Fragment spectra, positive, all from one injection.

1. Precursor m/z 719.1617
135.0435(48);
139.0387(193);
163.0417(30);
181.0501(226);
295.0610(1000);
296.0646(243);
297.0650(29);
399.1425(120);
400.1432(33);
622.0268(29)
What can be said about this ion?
Best ion formula, uncertain: C36H31O16+. Estimated probability 0.70. Retention 226 s.
Chance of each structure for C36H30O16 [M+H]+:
- Rabdosiin, O=C(OC(Cc1ccc(O)c(O)c1)C(=O)O)C1=Cc2cc(O)c(O)cc2C(c2ccc(O)c(O)c2)C1C(=O)OC(Cc1ccc(O)c(O)c1)C(=O)O, p=17%
- Salvianolic acid B, O=C(C=Cc1ccc(O)c2c1C(C(=O)OC(Cc1ccc(O)c(O)c1)C(=O)O)C(c1ccc(O)c(O)c1)O2)OC(Cc1ccc(O)c(O)c1)C(=O)O, p=4%
- O=C(OC(Cc1ccc(O)c(O)c1)C(=O)O)C1=Cc2ccc(O)c(O)c2C(c2ccc(O)c(O)c2)C1C(=O)OC(Cc1ccc(O)c(O)c1)C(=O)O, p=3%
- not listed, p=76%
Annotated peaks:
- 135.0435 = C8H7O2+
- 139.0387 = C7H7O3+
- 181.0501 = C9H9O4+
- 295.0610 = C17H11O5+

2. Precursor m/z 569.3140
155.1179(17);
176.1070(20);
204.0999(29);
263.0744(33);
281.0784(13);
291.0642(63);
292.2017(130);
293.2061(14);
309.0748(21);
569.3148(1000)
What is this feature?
Likely dodecaethylene glycol, OCCOCCOCCOCCOCCOCCOCCOCCOCCOCCOCCOCCO (C24H50O13, [M+Na]+). This ion alone may not settle the call. Estimated probability 0.72. Retention 229 s.
Annotated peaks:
- 263.0744 = C8H16NaO8+
- 569.3148 = precursor

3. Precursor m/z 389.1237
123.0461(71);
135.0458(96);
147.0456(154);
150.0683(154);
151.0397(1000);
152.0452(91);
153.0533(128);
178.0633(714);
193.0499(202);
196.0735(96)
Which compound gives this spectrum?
Formula: undetermined. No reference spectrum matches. Retention 257 s.

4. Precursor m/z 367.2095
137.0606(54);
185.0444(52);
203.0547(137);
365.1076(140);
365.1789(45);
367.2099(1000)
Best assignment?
Composition C18H32NaO6+; not identified further. A better scan would help confirm this. Estimated probability 0.93. Retention 259 s.
Annotated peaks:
- 137.0606 = C8H9O2+
- 185.0444 = C8H9O5+
- 203.0547 = C8H11O6+
- 367.2099 = precursor

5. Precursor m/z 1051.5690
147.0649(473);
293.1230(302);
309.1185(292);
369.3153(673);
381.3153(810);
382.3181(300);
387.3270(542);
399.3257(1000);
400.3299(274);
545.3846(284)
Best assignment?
Likely formula C51H86O22 ([M+H]+, ion C51H87O22+). Class: Steroids and steroid derivatives. Estimated probability 0.78. Retention 262 s.
Annotated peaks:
- 147.0649 = C6H11O4+
- 293.1230 = C12H21O8+
- 309.1185 = C12H21O9+
- 369.3153 = C26H41O+
- 381.3153 = C27H41O+
- 387.3270 = C26H43O2+
- 399.3257 = C27H43O2+

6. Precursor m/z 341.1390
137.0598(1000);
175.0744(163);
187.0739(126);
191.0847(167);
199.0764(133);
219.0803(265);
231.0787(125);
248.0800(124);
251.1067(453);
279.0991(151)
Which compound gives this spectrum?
Composition C20H21O5+; not identified further. A better scan would help confirm this. Estimated probability 0.98. Retention 263 s.
Chance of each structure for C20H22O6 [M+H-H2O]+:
- pinoresinol, COc1cc(C2OCC3C(c4ccc(O)c(OC)c4)OCC23)ccc1O, p=25%
- COc1cc(C2c3cc(O)c(OC)cc3CC3C(O)OCC23)ccc1O, p=7%
- not listed, p=68%
Annotated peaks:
- 137.0598 = C8H9O2+
- 199.0764 = C13H11O2+
- 219.0803 = C16H11O+
- 251.1067 = C17H15O2+ (C3H6O3 lost)

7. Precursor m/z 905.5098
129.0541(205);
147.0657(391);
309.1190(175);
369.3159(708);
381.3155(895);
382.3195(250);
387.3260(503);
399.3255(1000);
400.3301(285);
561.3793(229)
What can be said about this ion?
Tentatively Alliosterol 1-(4''-galactosylrhamnoside) 16-galactoside, CC(C)CCC(O)C(C)C1C(OC2OC(CO)C(O)C(O)C2O)CC2C3CC=C4CC(O)CC(OC5OC(C)C(OC6OC(CO)C(O)C(O)C6O)C(O)C5O)C4(C)C3CCC21C or a related isomer (C45H76O18, [M+H]+). Class: Steroids and steroid derivatives. Estimated probability 0.50. Retention 264 s.
Annotated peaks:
- 129.0541 = C6H9O3+
- 147.0657 = C6H11O4+
- 309.1190 = C12H21O9+
- 369.3159 = C26H41O+
- 381.3155 = C27H41O+
- 387.3260 = C26H43O2+
- 399.3255 = C27H43O2+
- 561.3793 = C33H53O7+

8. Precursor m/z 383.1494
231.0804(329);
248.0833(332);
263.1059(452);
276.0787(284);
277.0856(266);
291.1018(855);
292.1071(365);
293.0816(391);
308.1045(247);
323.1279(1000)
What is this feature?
Likely formula C22H22O6 ([M+H]+, ion C22H23O6+). Estimated probability 0.78. Retention 268 s.
Chance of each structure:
- COc1cc(-c2c(C)c(COC(C)=O)cc3cc(OC)c(O)cc23)ccc1O as [M+H]+ (in silico), p=7%
- COc1cc(C2Oc3c(OC)cc(C=CCO)cc3C2COC(C)=O)ccc1O as [M+H-H2O]+ (in silico), p=3%
- not listed, p=90%
Annotated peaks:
- 231.0804 = C17H11O+
- 248.0833 = C17H12O2+•
- 276.0787 = C18H12O3+•
- 277.0856 = C18H13O3+
- 291.1018 = C19H15O3+ (C3H8O3 lost)
- 293.0816 = C18H13O4+ (C4H10O2 lost)
- 308.1045 = C19H16O4+•
- 323.1279 = C20H19O4+ (C2H4O2 lost)

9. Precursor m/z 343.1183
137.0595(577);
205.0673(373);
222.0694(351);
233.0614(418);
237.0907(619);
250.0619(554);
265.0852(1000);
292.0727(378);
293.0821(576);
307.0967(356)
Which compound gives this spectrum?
Likely formula C19H18O6 ([M+H]+, ion C19H19O6+). Estimated probability 0.97. Retention 270 s.
Chance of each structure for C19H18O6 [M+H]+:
- Decarboxylated 8,5'-diferulic acid, COc1cc(C=Cc2cc(C=CC(=O)O)cc(OC)c2O)ccc1O, p=14%
- COc1cc(C=Cc2cc(O)c(OC)cc2C=CC(=O)O)ccc1O, p=8%
- not listed, p=78%
Annotated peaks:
- 137.0595 = C8H9O2+
- 237.0907 = C16H13O2+
- 250.0619 = C16H10O3+•
- 292.0727 = C18H12O4+•
- 293.0821 = C18H13O4+ (CH6O2 lost)
- 307.0967 = C19H15O4+ (2 H2O lost)

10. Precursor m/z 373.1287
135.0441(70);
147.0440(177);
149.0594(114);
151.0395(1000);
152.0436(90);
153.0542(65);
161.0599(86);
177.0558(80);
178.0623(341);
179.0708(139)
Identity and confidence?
Likely formula C20H20O7 ([M+H]+, ion C20H21O7+). Estimated probability 0.87. Retention 273 s.
Chance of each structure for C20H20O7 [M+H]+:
- COc1cc(C(=O)C(CO)Oc2ccc(C=CC=O)cc2OC)ccc1O (in silico), p=18%
- not listed, p=82%
Annotated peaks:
- 135.0441 = C8H7O2+
- 147.0440 = C9H7O2+
- 149.0594 = C9H9O2+
- 151.0395 = C8H7O3+
- 153.0542 = C8H9O3+
- 161.0599 = C10H9O2+
- 177.0558 = C10H9O3+
- 178.0623 = C10H10O3+•
- 179.0708 = C10H11O3+

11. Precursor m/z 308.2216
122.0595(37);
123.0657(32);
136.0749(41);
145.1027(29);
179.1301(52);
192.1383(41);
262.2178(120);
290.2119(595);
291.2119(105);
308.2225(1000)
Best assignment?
Precursor loses H2O to 290.2119. Formula candidates: C18H30NO3+ 0.95. The first would be C18H29NO3 as [M+H]+. If C18H30NO3+: fragments: 290.2119 C18H28NO2+, 262.2178 C17H28NO+, 192.1383 C12H18NO+, 136.0749 C8H10NO+, 122.0595 C7H8NO+. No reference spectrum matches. Retention 283 s.

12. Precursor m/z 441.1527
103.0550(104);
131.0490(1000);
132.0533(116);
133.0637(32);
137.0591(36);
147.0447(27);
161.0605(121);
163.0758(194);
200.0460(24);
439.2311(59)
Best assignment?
Likely formula C22H26O8 ([M+Na]+, ion C22H26NaO8+). Estimated probability 0.79. Retention 286 s.
Annotated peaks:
- 103.0550 = C8H7+
- 131.0490 = C9H7O+
- 161.0605 = C10H9O2+
- 163.0758 = C10H11O2+

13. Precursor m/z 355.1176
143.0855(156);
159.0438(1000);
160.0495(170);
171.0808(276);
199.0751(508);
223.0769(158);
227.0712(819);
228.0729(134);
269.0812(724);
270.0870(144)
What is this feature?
Likely formula C20H18O6 ([M+H]+, ion C20H19O6+). Estimated probability 0.75. Retention 293 s.
Annotated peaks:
- 143.0855 = C11H11+
- 159.0438 = C10H7O2+
- 171.0808 = C12H11O+
- 199.0751 = C13H11O2+
- 227.0712 = C14H11O3+
- 269.0812 = C16H13O4+ (C4H6O2 lost)

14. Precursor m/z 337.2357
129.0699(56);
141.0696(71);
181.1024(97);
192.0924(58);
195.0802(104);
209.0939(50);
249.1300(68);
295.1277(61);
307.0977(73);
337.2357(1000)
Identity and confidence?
Best ion formula, uncertain: C18H34NaO4+. This ion alone may not settle the call. Retention 293 s.

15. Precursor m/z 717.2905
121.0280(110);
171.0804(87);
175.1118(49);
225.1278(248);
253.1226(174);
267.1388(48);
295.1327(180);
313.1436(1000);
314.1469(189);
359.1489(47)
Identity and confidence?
Best ion formula, uncertain: C40H45O12+. Estimated probability 0.67. Retention 298 s.
Chance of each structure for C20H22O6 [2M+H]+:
- CC12CC(c3ccoc3)OC(=O)C1CCC13COC(=O)C1CC(=O)CC23, p=13%
- not listed, p=87%
Annotated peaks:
- 121.0280 = C7H5O2+
- 171.0804 = C12H11O+
- 175.1118 = C12H15O+
- 225.1278 = C16H17O+
- 253.1226 = C17H17O2+
- 267.1388 = C18H19O2+
- 295.1327 = C19H19O3+
- 313.1436 = C19H21O4+
- 359.1489 = C20H23O6+

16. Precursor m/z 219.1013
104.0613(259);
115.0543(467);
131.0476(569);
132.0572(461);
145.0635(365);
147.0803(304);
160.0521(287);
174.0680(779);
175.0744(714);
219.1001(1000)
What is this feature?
Small ions: 115.0543 C9H7+. Formula: undetermined. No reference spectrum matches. Retention 302 s.

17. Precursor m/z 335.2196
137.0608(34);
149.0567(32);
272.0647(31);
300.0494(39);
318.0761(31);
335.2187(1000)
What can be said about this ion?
Best ion formula, uncertain: C18H32NaO4+. Retention 304 s.

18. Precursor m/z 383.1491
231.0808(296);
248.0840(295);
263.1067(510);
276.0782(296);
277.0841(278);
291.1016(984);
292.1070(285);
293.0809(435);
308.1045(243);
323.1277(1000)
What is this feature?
Likely formula C22H22O6 ([M+H]+, ion C22H23O6+). Estimated probability 0.79. Retention 304 s.
Chance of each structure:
- COc1cc(-c2c(C)c(COC(C)=O)cc3cc(OC)c(O)cc23)ccc1O as [M+H]+ (in silico), p=7%
- COc1cc(C2Oc3c(OC)cc(C=CCO)cc3C2COC(C)=O)ccc1O as [M+H-H2O]+ (in silico), p=3%
- not listed, p=90%
Annotated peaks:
- 231.0808 = C17H11O+
- 248.0840 = C17H12O2+•
- 263.1067 = C18H15O2+
- 276.0782 = C18H12O3+•
- 291.1016 = C19H15O3+ (C3H8O3 lost)
- 293.0809 = C18H13O4+ (C4H10O2 lost)
- 308.1045 = C19H16O4+•
- 323.1277 = C20H19O4+ (C2H4O2 lost)

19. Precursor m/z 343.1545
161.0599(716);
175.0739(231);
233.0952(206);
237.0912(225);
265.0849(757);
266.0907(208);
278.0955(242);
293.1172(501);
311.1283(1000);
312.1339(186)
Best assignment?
Composition C20H23O5+; not identified further. A better scan would help confirm this. Retention 306 s.

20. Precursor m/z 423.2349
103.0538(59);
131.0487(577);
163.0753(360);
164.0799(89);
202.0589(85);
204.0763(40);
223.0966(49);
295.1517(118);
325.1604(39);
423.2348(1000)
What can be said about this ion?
Small ions: 103.0538 C8H7+. Formula candidates: C19H39N2O4S2+ 0.08. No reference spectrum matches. Retention 311 s.

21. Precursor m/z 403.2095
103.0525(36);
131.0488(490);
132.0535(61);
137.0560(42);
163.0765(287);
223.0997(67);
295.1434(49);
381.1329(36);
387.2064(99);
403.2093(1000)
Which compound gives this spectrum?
Tentatively Diacetoxy-6-gingerdiol, CCCCCC(CC(CCc1ccc(O)c(OC)c1)OC(C)=O)OC(C)=O or a related isomer (C21H32O6, [M+Na]+). Estimated probability 0.59. Retention 311 s.
Chance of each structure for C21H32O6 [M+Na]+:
- Diacetoxy-6-gingerdiol, CCCCCC(CC(CCc1ccc(O)c(OC)c1)OC(C)=O)OC(C)=O, p=59%
- not listed, p=41%
Annotated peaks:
- 131.0488 = C9H7O+
- 163.0765 = C10H11O2+
- 403.2093 = precursor

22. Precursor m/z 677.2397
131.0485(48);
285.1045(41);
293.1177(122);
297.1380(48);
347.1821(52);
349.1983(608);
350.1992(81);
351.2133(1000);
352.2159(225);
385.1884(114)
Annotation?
Best ion formula, uncertain: C40H37O10+. This ion alone may not settle the call. Retention 316 s.

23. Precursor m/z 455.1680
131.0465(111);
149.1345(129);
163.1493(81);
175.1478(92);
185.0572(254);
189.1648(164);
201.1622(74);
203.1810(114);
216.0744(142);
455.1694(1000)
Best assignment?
Best ion formula, uncertain: C23H28NaO8+. Estimated probability 0.80. Retention 324 s.
Annotated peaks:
- 131.0465 = C7H8NaO+
- 163.1493 = C12H19+
- 175.1478 = C13H19+
- 185.0572 = C10H10NaO2+
- 189.1648 = C14H21+
- 455.1694 = precursor

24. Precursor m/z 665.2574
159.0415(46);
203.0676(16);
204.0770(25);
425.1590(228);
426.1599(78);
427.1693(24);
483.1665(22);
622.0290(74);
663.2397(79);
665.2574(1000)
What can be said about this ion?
Likely formula C34H42O12 ([M+Na]+, ion C34H42NaO12+). Retention 334 s.

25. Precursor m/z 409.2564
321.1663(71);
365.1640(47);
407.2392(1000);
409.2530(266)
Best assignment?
Best ion formula, uncertain: C21H38NaO6+. Retention 339 s.

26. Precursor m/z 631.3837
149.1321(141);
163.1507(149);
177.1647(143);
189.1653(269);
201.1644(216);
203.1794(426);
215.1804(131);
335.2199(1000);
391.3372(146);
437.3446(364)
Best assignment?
Likely formula C36H54O9 ([M+H]+, ion C36H55O9+). Retention 360 s.

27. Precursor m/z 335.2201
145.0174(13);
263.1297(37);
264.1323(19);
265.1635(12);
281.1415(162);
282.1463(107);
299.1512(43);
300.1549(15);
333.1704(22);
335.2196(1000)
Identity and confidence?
Composition C18H32NaO4+; not identified further. This ion alone may not settle the call. Retention 361 s.

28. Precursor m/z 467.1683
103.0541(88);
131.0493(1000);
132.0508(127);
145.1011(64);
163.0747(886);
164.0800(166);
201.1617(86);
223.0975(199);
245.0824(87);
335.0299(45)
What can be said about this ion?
Best ion formula, uncertain: C24H28NaO8+. Estimated probability 0.76. Retention 365 s.
Annotated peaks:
- 103.0541 = C8H7+
- 131.0493 = C9H7O+
- 145.1011 = C11H13+
- 163.0747 = C10H11O2+
- 223.0975 = C12H15O4+

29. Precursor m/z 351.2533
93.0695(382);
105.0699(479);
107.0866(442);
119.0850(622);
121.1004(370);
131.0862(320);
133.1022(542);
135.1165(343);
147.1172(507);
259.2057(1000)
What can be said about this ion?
Likely formula C21H34O4 ([M+H]+, ion C21H35O4+). Estimated probability 0.91. Retention 380 s.
Annotated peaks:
- 93.0695 = C7H9+
- 105.0699 = C8H9+
- 107.0866 = C8H11+
- 119.0850 = C9H11+
- 121.1004 = C9H13+
- 131.0862 = C10H11+
- 133.1022 = C10H13+
- 135.1165 = C10H15+
- 147.1172 = C11H15+
- 259.2057 = C18H27O+ (C3H8O3 lost)

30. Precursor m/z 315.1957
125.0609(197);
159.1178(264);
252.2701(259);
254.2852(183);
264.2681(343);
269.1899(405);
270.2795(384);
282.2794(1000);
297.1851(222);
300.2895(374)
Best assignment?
Composition C20H27O3+; not identified further. Retention 388 s.

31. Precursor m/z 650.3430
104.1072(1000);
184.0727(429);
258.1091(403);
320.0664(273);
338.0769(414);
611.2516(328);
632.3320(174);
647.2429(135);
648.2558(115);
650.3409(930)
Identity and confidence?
Precursor loses H2O to 632.3320. Small ions: 104.1072 C5H14NO+. Formula: undetermined. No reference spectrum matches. Retention 399 s.

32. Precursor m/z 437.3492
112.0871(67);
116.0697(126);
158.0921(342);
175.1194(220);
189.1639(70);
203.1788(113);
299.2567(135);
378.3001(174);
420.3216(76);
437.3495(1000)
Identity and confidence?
Likely the lipid FA 18:2 amide of arginine (C24H44N4O3, [M+H]+). Estimated probability 0.75. Retention 401 s.
Annotated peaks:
- 112.0871 = C5H10N3+
- 158.0921 = C6H12N3O2+
- 175.1194 = C6H15N4O2+
- 189.1639 = C14H21+
- 203.1788 = C15H23+
- 378.3001 = C23H40NO3+ (CH5N3 lost)
- 420.3216 = C24H42N3O3+ (NH3 lost)
- 437.3495 = precursor

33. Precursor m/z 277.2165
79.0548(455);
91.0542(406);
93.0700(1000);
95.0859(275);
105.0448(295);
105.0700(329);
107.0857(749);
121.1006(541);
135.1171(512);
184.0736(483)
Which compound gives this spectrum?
Small ions: 135.1171 C10H15+, 107.0857 C8H11+, 105.0700 C8H9+, 95.0859 C7H11+, 93.0700 C7H9+, 91.0542 C7H7+, 79.0548 C6H7+. Formula: undetermined. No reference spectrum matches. Retention 402 s.

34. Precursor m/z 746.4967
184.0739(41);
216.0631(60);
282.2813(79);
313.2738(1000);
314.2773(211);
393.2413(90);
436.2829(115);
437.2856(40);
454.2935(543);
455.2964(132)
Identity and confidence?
Best ion formula, uncertain: C39H73NO10P+. Class: Glycerophospholipids. Estimated probability 0.77. Retention 419 s.
Annotated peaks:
- 184.0739 = C5H15NO4P+
- 216.0631 = C5H15NO6P+
- 313.2738 = C19H37O3+
- 393.2413 = C19H38O6P+
- 436.2829 = C21H43NO6P+
- 454.2935 = C21H45NO7P+

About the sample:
Source given for the study: food metagenome
Acquired on: maXis
Run details: material: black chia seeds
Title: GFOP - subsets - Qemistree
